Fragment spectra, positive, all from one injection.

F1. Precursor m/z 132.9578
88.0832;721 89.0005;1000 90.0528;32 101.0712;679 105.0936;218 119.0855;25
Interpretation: Reads as inorganic or metal-containing ion. This scan alone may not settle the call. Eluted at 577 s.

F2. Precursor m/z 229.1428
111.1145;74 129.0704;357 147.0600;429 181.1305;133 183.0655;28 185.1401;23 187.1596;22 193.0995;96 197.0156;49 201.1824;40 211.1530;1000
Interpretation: Ion formula C12H21O4+; adduct and structure open. This scan alone may not settle the call. Much of the strong signal is not assigned to this ion. Eluted at 577 s.

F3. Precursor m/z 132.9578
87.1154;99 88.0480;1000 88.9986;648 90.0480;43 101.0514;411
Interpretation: Reads as inorganic or metal-containing ion. This scan alone may not settle the call. Eluted at 577 s.

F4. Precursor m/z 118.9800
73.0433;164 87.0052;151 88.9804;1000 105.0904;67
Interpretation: Reads as inorganic or metal-containing ion. This scan alone may not settle the call. Eluted at 578 s.

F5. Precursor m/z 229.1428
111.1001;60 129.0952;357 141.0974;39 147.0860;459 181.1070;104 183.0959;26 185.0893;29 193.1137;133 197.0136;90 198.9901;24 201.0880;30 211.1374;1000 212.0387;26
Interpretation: Tentative composition C12H21O4+. This scan alone may not settle the call. Much of the strong signal is not assigned to this ion. Eluted at 578 s.

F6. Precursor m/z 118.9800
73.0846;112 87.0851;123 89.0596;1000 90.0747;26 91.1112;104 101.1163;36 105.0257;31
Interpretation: Reads as inorganic or metal-containing ion. This scan alone may not settle the call. Eluted at 579 s.

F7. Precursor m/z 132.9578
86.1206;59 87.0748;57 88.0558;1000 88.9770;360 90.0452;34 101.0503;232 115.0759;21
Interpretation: Reads as inorganic or metal-containing ion. This scan alone may not settle the call. Eluted at 579 s.

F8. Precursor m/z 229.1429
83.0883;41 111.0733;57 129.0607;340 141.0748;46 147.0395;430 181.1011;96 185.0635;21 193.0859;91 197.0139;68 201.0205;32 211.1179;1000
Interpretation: Tentative composition C12H21O4+. This scan alone may not settle the call. Much of the strong signal is not assigned to this ion. Eluted at 579 s.

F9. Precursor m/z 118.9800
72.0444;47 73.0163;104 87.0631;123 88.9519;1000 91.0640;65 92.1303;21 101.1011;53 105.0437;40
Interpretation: Reads as inorganic or metal-containing ion. This scan alone may not settle the call. Eluted at 580 s.

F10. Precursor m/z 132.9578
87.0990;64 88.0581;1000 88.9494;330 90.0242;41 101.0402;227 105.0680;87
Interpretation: Reads as inorganic or metal-containing ion. This scan alone may not settle the call. Eluted at 580 s.

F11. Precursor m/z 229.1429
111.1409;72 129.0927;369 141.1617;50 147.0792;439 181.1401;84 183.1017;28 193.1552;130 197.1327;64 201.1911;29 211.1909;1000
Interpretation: Tentative composition C12H21O4+. This scan alone may not settle the call. Much of the strong signal is not assigned to this ion. Eluted at 580 s.

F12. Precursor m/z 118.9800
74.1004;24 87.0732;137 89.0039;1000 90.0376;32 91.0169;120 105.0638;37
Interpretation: Reads as inorganic or metal-containing ion. This scan alone may not settle the call. Eluted at 581 s.

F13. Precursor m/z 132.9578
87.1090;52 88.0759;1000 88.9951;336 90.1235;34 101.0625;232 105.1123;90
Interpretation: Reads as inorganic or metal-containing ion. This scan alone may not settle the call. Eluted at 581 s.

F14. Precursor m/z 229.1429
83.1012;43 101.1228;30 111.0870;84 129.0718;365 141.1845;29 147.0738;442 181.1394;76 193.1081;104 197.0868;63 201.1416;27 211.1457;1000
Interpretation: Tentative composition C12H21O4+. This scan alone may not settle the call. Much of the strong signal is not assigned to this ion. Eluted at 581 s.

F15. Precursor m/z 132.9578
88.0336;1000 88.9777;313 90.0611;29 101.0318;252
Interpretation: Reads as inorganic or metal-containing ion. This scan alone may not settle the call. Eluted at 582 s.

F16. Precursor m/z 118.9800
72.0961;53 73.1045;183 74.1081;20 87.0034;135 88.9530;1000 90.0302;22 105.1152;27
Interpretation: Reads as inorganic or metal-containing ion. This scan alone may not settle the call. Eluted at 582 s.

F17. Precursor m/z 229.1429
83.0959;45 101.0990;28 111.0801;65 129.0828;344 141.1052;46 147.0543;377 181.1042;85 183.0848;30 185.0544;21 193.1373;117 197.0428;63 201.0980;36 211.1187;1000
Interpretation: Tentative composition C12H21O4+. This scan alone may not settle the call. Much of the strong signal is not assigned to this ion. Eluted at 582 s.

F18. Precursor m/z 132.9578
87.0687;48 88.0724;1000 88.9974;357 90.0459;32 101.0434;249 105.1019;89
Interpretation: Reads as inorganic or metal-containing ion. This scan alone may not settle the call. Eluted at 583 s.

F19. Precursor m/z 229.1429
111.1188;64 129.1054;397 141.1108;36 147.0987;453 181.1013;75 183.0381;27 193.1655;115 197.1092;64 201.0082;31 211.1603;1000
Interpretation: Tentative composition C12H21O4+. This scan alone may not settle the call. Much of the strong signal is not assigned to this ion. Eluted at 583 s.

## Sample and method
Organism: Homo sapiens
Instrument: LTQ Orbitrap Velos (Thermo Scientific)
Preparation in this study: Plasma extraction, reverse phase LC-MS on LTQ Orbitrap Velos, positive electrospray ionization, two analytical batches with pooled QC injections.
Sample: material: maternal plasma
Project: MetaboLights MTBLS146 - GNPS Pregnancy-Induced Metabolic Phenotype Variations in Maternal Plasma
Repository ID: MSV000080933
